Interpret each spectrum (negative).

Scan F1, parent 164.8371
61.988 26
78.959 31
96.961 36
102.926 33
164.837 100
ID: Likely inorganic or metal-containing ion. Estimated probability 0.65. RT = 1128 s CE 53.

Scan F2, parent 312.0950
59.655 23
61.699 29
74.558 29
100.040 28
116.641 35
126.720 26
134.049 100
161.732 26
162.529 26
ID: Ion formula probably C11H14N5O6-. This scan alone may not settle the call. Much of the strong signal is not assigned to this ion. RT = 1132 s CE 53.

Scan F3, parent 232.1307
61.988 100
66.094 32
91.990 67
91.994 46
99.927 84
145.099 71 C6H13N2O2- (loss of C3H5NO2)
202.120 44 C8H16N3O3- (loss of CH2O)
ID: Ion formula probably C9H18N3O4-. This scan alone may not settle the call. Estimated probability 0.86. The spectrum may be mixed. RT = 1132 s CE 53.

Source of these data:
Sample origin: Mus musculus
Instrument: Thermo Q Exactive Orbitrap
Study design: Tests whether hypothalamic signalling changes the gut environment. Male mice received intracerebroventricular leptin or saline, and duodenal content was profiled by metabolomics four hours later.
Sample metadata: treatment: vehicle (saline); time: 4 h after injection; material: duodenum intestinal content; chromatography: HILIC; Merck SeQuant ZIC-HILIC (150 x 2.1 mm, 5 µm); treatment group: Vehicle
Project: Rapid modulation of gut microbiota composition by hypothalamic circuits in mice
